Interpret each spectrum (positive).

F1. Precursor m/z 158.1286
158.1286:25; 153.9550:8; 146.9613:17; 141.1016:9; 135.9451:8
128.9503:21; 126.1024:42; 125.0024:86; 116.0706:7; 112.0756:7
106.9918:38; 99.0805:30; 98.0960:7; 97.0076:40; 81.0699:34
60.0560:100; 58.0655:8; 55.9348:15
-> Tentative composition C7H16N3O+. Retention 38 s.

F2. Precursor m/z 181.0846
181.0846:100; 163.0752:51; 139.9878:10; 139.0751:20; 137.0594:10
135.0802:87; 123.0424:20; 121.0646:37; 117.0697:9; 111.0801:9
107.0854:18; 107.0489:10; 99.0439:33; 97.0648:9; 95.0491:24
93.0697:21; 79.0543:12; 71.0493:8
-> Losses from the precursor: H2O to 163.0752, C2H2O to 139.0751, CH2O2 to 135.0802, C2H4O2 to 121.0646. Small ions: 139.0751 C8H11O2+, 135.0802 C9H11O+, 121.0646 C8H9O+, 117.0697 C9H9+, 111.0801 C7H11O+, 107.0854 C8H11+, 107.0489 C7H7O+, 99.0439 C5H7O2+, 97.0648 C6H9O+, 95.0491 C6H7O+, 93.0697 C7H9+, 79.0543 C6H7+, 71.0493 C4H7O+. Retention 38 s.

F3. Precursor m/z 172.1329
172.1324:7 C9H18NO2+ (precursor); 155.1177:100; 154.1225:37 C9H16NO+ loss of H2O; 137.0960:5 C9H13O+ loss of H2O + NH3; 136.1117:3
130.1225:30 C7H16NO+ loss of C2H2O; 119.0855:4 C9H11+ loss of 2 H2O + NH3; 112.1119:23 C7H14N+ loss of C2H4O2; 109.1010:16 C8H13+ loss of CH5NO2; 95.0854:21 C7H11+ loss of C2H7NO2
85.0648:4 C5H9O+ loss of C4H9NO; 69.0692:8 C5H9+; 67.0537:6 C5H7+; 60.0586:4; 60.0552:29
57.0694:5 C4H9+; 56.0522:4; 56.0491:25 C3H6N+
-> Composition C9H18NO2+; not identified further. Confidence 0.94. Retention 41 s.

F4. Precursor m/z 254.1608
254.1619:100 C11H20N5O2+ (precursor); 236.1406:4; 222.0769:2; 212.1397:6 C10H18N3O2+ loss of CH2N2; 194.1177:3
181.1072:2 C8H13N4O+ loss of C3H7NO; 177.0916:3; 170.1173:21 C9H16NO2+ loss of C2H4N4; 152.1074:7 C9H14NO+; 151.0754:2
110.0715:3 C5H8N3+; 93.0702:3 C7H9+; 85.0511:5; 60.0560:18
-> Tentative composition C11H20N5O2+. This ion alone may not settle the call. Confidence 0.76. Retention 42 s.

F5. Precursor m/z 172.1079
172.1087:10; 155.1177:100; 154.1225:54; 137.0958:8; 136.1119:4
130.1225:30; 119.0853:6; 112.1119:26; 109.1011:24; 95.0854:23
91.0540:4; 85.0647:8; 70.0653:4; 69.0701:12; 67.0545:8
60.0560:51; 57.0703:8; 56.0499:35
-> Ion C7H14N3O2+, likely [M+H]+ of C7H13N3O2; structure open. Retention 43 s.

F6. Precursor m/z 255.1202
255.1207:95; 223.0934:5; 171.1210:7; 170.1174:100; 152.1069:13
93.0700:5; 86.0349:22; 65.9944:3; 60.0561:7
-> Small ions: 152.1069 C9H14NO+. Retention 43 s.

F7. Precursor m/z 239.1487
239.1499:5 C10H23O6+ (precursor); 221.0787:2; 151.0960:2; 133.0858:33 C6H13O3+ from *CCOCCOCCO; 107.0702:3
89.0597:100 C4H9O2+ from *CCOCCO
-> [M+H]+ of C10H22O6, probably pentaethylene glycol, OCCOCCOCCOCCOCCO. Likely class: Organooxygen compounds. Confidence 0.90. Retention 44 s.
Possible structures for C10H22O6 [M+H]+ (probability): pentaethylene glycol, OCCOCCOCCOCCOCCO, p=0.90; not listed, p=0.10

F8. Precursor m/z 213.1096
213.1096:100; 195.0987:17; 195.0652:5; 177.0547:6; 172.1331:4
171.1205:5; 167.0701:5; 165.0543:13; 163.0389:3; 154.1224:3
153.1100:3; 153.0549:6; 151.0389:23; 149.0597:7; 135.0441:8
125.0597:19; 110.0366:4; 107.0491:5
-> Tentative composition C9H18NaO4+. The call may need more than this one scan. Retention 44 s.

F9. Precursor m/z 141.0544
141.0546:54 C7H9O3+ (precursor); 123.0802:38; 123.0438:26 C7H7O2+ loss of H2O; 113.9636:32; 99.0804:15
99.0439:15 C5H7O2+ loss of C2H2O; 97.0647:76 C6H9O+ loss of CO2; 97.0284:27 C5H5O2+ loss of C2H4O; 95.0854:100; 95.0491:60 C6H7O+ loss of CH2O2
85.0283:17 C4H5O2+ loss of C3H4O; 81.0699:32; 81.0335:14 C5H5O+ loss of C2H4O2; 79.0544:15 C6H7+ loss of CH2O3; 72.9374:12
71.0493:17 C4H7O+ loss of C3H2O2; 67.0545:39 C5H7+ loss of C2H2O3; 56.9652:15
-> Ion C7H9O3+, likely [M+H]+ of C7H8O3; structure open. Confidence 0.93. Retention 45 s.

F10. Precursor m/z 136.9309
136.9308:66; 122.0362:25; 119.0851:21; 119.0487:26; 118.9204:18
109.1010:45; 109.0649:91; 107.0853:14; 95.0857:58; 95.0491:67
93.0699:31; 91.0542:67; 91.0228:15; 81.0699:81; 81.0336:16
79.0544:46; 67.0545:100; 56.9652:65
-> Losses from the precursor: H2O to 118.9204, HPO3 to 56.9652. Retention 46 s.

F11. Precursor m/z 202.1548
202.1550:49 C9H20N3O2+ (precursor); 184.1447:10 C9H18N3O+ loss of H2O; 171.0851:7; 170.0461:4; 146.1167:7 C7H16NO2+ loss of C2H4N2
142.1224:6 C8H16NO+ loss of CH4N2O; 125.0960:27; 107.0855:8 C8H11+ loss of CH9N3O2; 102.0913:100 C5H12NO+; 102.0664:5 C3H8N3O+
100.0502:8 C3H6N3O+; 93.0697:4 C7H9+; 85.0647:5 C5H9O+; 84.0559:7 C3H6N3+; 83.0861:4
81.0699:5 C6H9+; 62.0604:41 C2H8NO+; 60.0561:99
-> Ion C9H20N3O2+, likely [M+H]+ of C9H19N3O2; structure open. Confidence 0.86. Retention 47 s.

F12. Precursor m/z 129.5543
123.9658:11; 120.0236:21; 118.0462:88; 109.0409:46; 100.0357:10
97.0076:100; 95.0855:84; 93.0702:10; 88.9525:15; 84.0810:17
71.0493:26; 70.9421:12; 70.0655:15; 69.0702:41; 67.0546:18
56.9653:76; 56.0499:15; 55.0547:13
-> No confident match or formula. Retention 48 s.

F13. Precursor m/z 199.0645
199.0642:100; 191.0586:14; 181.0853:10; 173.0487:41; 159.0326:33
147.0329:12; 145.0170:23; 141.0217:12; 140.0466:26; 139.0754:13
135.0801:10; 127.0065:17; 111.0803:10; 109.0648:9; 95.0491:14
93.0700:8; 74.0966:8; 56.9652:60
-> Small ions: 139.0754 C8H11O2+, 135.0801 C9H11O+, 111.0803 C7H11O+, 109.0648 C7H9O+, 95.0491 C6H7O+, 93.0700 C7H9+. Retention 48 s.

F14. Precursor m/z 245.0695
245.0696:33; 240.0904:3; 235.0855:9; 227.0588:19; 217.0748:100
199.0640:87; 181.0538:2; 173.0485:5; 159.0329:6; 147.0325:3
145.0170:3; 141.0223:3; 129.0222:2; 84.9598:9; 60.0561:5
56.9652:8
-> Likely metal adduct ion. Confidence 0.85. Retention 49 s.

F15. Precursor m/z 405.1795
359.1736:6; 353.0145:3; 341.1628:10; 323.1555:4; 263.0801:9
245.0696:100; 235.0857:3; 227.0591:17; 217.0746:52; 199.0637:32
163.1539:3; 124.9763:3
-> Losses from the precursor: CH2O2 + H2O to 341.1628. Tentative formulas, best first: C16H29N4O6S+ (score 0.38, explains 82%). Retention 50 s.

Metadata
Source given for the study: environmental samples
Acquired on: Q Exactive
Study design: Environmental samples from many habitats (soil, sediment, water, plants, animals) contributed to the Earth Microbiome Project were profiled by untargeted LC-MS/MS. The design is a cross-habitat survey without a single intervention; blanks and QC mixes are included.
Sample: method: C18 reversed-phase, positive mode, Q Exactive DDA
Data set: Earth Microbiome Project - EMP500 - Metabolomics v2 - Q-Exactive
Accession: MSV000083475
